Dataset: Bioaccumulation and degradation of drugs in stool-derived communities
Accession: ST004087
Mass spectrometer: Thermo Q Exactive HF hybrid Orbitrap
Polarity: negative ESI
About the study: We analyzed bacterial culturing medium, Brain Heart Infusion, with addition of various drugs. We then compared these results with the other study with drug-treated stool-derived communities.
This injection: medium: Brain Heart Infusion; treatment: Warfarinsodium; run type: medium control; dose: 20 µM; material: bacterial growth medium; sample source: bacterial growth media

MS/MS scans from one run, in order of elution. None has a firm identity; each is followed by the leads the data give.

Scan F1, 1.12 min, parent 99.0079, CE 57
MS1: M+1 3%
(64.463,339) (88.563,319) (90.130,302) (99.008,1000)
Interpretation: Composition C4H3O3-; not identified further. A better scan would help confirm this.

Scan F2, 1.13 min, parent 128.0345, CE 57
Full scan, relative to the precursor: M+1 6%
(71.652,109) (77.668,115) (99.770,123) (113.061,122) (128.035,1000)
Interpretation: Composition C5H6NO3-; not identified further. A better scan would help confirm this.

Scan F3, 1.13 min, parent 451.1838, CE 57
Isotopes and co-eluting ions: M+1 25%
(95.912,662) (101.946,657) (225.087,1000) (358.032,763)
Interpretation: Composition C20H27N4O8-; not identified further. Another ion of the same compound would help confirm this. Some main peaks are unassigned, so the spectrum may be mixed.

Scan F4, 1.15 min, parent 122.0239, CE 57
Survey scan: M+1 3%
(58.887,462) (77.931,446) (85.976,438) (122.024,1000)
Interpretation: Ion formula probably C6H4NO2-. A better scan would help confirm this. Some main peaks are unassigned, so the spectrum may be mixed.

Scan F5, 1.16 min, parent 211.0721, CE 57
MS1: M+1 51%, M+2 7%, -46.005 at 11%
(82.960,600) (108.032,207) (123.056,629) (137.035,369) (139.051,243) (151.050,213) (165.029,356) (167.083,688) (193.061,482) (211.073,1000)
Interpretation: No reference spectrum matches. No formula scored well. Neutral losses: H2O to 193.061, CO2 to 167.083, C2H6O to 165.029, C2H4O2 to 151.050.

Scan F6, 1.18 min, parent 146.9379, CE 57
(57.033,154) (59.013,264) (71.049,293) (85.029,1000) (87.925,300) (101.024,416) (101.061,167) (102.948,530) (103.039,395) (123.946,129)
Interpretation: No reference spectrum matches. No formula scored well. Neutral losses: CO2 to 102.948. The spectrum may be mixed.

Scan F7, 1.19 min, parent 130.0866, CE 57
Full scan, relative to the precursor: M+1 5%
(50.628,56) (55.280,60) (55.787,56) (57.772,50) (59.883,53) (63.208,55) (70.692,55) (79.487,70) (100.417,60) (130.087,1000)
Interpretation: Ion formula probably C6H12NO2-. A better scan would help confirm this.

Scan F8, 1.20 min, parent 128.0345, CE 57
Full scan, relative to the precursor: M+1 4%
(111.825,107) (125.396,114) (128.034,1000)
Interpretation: Ion formula probably C5H6NO3-. A better scan would help confirm this.

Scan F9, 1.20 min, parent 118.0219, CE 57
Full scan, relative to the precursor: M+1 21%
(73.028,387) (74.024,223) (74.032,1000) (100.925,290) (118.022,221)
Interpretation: Ion formula probably C4H5O4-. The selected precursor is its M+1 isotope peak.

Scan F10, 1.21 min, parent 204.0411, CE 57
(55.018,92)[C3H3O-] (72.008,721)[C2H2NO2-] (79.956,164) (112.040,66) (116.025,40) (118.040,578)[C6H4N3- (loss of C3H2O3)] (128.035,163) (140.035,105) (160.051,1000)[C8H6N3O- (loss of CO2)] (204.041,94)[C9H6N3O3- (precursor)]
Interpretation: C9H6N3O3-; most likely C9H7N3O3 as [M-H]-. No structure assigned. (p = 0.88) The spectrum may be mixed.

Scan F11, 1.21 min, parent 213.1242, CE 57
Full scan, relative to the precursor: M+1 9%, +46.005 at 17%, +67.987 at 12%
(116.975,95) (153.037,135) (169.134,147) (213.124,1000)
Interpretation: C10H17N2O3-; most likely C10H18N2O3 as [M-H]-. No structure assigned.

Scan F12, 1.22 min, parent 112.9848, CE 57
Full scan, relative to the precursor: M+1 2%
(68.995,1000)[CF3- (loss of CO2)] (112.985,38)[C2F3O2- (precursor)]
Interpretation: [M-H]- of C2HF3O2, probably Trifluoroacetic acid, O=C(O)C(F)(F)F. Likely class: Carboxylic acids and derivatives. A better scan would help confirm this. (p = 0.78).
Candidates for C2HF3O2 [M-H]-, with the chance of each: 78% Trifluoroacetic acid, O=C(O)C(F)(F)F; 22% other

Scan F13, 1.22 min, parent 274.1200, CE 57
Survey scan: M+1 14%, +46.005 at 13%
(111.019,161)[C4H3N2O2-] (112.027,63) (124.027,456) (158.061,56)[C10H8NO-] (160.076,54)[C10H10NO-] (203.082,439)[C11H11N2O2- (loss of C3H5NO)] (215.082,248)[C12H11N2O2- (loss of C2H5NO)] (231.113,104)[C13H15N2O2- (loss of HNCO)] (257.092,54)[C14H13N2O3- (loss of NH3)] (274.120,1000)[C14H16N3O3- (precursor)]
Interpretation: [M-H]- of C14H17N3O3; probably Cyclo(S-Phe-S-Gln), NC(=O)CCC1NC(=O)C(Cc2ccccc2)NC1=O or a near isomer. (p = 0.71).
Candidates for C14H17N3O3 [M-H]-, with the chance of each: 71% Cyclo(S-Phe-S-Gln), NC(=O)CCC1NC(=O)C(Cc2ccccc2)NC1=O; 29% other

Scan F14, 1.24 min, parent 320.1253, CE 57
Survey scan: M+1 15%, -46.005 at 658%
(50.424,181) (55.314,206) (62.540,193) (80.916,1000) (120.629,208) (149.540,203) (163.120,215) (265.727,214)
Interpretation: Composition C15H18N3O5-; not identified further. Another ion of the same compound would help confirm this. Some main peaks are unassigned, so the spectrum may be mixed.

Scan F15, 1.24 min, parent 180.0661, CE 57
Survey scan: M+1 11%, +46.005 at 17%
(63.949,40) (80.925,44) (84.027,52) (86.871,43) (123.032,131) (138.055,274)[C7H8NO2- (loss of C2H2O)] (165.042,46) (180.066,1000)[C9H10NO3- (precursor)]
Interpretation: C9H10NO3-; most likely C9H11NO3 as [M-H]-. No structure assigned. (p = 0.81).
Candidates for C9H11NO3 [M-H]-, with the chance of each: 27% N-(2-hydroxy-4-methoxyphenyl)acetamide, COc1ccc(NC(C)=O)c(O)c1; 5% N-(2,6-dihydroxy-4-methylphenyl)acetamide, CC(=O)Nc1c(O)cc(C)cc1O; 5% N-(2-hydroxy-6-methoxyphenyl)acetamide, COc1cccc(O)c1NC(C)=O; 63% other

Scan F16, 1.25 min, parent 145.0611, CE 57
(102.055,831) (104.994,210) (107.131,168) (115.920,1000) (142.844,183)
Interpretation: Composition C5H9N2O3-; not identified further. A better scan would help confirm this. Some main peaks are unassigned, so the spectrum may be mixed. The spectrum may be mixed.

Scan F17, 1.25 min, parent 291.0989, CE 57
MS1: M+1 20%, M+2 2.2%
(79.956,67) (88.040,215)[C3H6NO2-] (116.050,92)[C8H6N-] (131.037,198) (132.045,82)[C8H6NO-] (132.081,89)[C9H10N-] (185.108,83)[C12H13N2-] (203.119,348)[C12H15N2O- (loss of C2O4)] (247.108,461)[C13H15N2O3- (loss of CO2)] (291.099,1000)[C14H15N2O5- (precursor)]
Interpretation: Ion formula probably C14H15N2O5-. (p = 0.56)

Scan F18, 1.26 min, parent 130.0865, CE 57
(88.040,1000)[C3H6NO2- (loss of C3H6)] (130.087,203)[C6H12NO2- (precursor)]
Interpretation: C6H12NO2-; most likely C6H13NO2 as [M-H]-. No structure assigned. Likely class: Carboxylic acids and derivatives. A better scan would help confirm this. (p = 0.81) The spectrum may be mixed.
Candidates for C6H13NO2 [M-H]-, with the chance of each: 28% Leucine, CC(C)CC(N)C(=O)O; 9% 2-(propan-2-ylamino)propanoic acid, CC(C)NC(C)C(=O)O; 63% other

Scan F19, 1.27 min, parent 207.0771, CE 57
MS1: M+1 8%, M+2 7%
(72.008,105)[C2H2NO2-] (78.918,148) (79.956,42) (80.916,275) (80.964,194) (92.995,29) (147.044,322)[C9H7O2- (*C(Cc1ccccc1)C(=O)O)] (164.071,1000)[C9H10NO2- (loss of HNCO)] (164.969,25)
Interpretation: [M-H]- of C10H12N2O3, probably N-carbamoylphenylalanine, NC(=O)NC(Cc1ccccc1)C(=O)O. Likely class: Carboxylic acids and derivatives. (p = 0.77).
Candidates for C10H12N2O3 [M-H]-, with the chance of each: 77% N-carbamoylphenylalanine, NC(=O)NC(Cc1ccccc1)C(=O)O; 23% other

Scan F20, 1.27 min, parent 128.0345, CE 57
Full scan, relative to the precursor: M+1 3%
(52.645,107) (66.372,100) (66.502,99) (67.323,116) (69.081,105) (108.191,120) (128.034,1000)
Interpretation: Ion formula probably C5H6NO3-. A better scan would help confirm this.

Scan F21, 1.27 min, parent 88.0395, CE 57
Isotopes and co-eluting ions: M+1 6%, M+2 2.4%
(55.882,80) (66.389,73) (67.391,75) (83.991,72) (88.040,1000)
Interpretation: Ion formula probably C3H6NO2-. May be an in-source fragment.

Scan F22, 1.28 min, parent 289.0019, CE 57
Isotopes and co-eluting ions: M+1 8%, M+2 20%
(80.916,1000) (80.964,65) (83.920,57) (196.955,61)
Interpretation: Reads as inorganic or metal-containing ion. (p = 0.65)

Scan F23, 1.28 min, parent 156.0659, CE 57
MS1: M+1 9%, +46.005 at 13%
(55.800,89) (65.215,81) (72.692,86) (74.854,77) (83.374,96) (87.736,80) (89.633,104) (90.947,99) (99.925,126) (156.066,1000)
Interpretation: Ion formula probably C7H10NO3-. A better scan would help confirm this.

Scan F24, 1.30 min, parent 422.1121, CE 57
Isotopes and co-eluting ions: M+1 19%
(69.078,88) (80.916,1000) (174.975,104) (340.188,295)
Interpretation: Ion formula probably C17H23BrN7O-. The selected precursor is its M+2 isotope peak.

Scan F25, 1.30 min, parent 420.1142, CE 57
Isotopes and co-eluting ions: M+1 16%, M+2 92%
(78.918,1000)[Br-] (92.989,69) (117.862,80) (190.893,68) (340.186,184)[C17H22N7O- (loss of HBr)]
Interpretation: Ion formula probably C17H23BrN7O-. A better scan would help confirm this. (p = 0.80)

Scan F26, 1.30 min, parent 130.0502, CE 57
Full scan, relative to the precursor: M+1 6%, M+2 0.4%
(88.040,1000)[C3H6NO2- (loss of C2H2O)] (130.050,53)[C5H8NO3- (precursor)]
Interpretation: Composition C5H8NO3-; not identified further. A better scan would help confirm this. (p = 0.97).
Candidates for C5H9NO3 [M-H]-, with the chance of each: 19% N-acetylalanine, CC(=O)NC(C)C(=O)O; 81% other

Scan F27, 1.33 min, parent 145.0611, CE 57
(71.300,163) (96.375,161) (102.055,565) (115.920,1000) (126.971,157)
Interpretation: Ion formula probably C5H9N2O3-. Some main peaks are unassigned, so the spectrum may be mixed. The spectrum may be mixed.

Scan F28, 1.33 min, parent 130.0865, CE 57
(88.039,1000)[C3H6NO2- (loss of C3H6)] (130.087,41)[C6H12NO2- (precursor)]
Interpretation: C6H12NO2-; most likely C6H13NO2 as [M-H]-. No structure assigned. A better scan would help confirm this. (p = 0.82) The spectrum may be mixed.

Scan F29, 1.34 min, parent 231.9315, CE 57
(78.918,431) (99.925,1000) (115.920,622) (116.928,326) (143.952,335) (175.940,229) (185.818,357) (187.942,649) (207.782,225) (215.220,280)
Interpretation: Reads as inorganic or metal-containing ion. (p = 0.80)

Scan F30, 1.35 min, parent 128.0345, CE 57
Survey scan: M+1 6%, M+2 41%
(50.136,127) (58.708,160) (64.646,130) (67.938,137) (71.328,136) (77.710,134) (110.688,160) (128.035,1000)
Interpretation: Ion formula probably C5H6NO3-. A better scan would help confirm this.

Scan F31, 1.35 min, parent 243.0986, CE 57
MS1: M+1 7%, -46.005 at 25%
(95.883,136) (128.071,966)[C6H10NO2-] (156.103,439)[C8H14NO2- (loss of C2HNO3)] (198.193,135) (199.109,1000)[C9H15N2O3- (loss of CO2)] (199.127,194) (243.099,249)[C10H15N2O5- (precursor)]
Interpretation: Ion formula probably C10H15N2O5-. Likely class: Carboxylic acids and derivatives. (p = 0.74)

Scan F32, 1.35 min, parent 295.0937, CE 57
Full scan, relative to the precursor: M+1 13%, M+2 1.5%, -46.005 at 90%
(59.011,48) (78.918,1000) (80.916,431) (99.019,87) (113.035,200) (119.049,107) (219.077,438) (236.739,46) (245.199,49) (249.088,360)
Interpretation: Ion formula probably C13H15N2O6-.

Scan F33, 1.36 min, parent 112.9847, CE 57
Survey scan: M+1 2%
(68.995,1000)[CF3- (loss of CO2)] (112.984,38)[C2F3O2- (precursor)]
Interpretation: [M-H]- of C2HF3O2, probably Trifluoroacetic acid, O=C(O)C(F)(F)F. Likely class: Carboxylic acids and derivatives. A better scan would help confirm this. (p = 0.77).
Candidates for C2HF3O2 [M-H]-, with the chance of each: 77% Trifluoroacetic acid, O=C(O)C(F)(F)F; 23% other

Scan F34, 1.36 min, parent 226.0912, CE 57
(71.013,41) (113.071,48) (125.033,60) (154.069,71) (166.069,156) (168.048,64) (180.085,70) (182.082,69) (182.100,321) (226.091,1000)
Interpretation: Ion formula probably C10H13N2O4-. The selected precursor is its M+1 isotope peak.
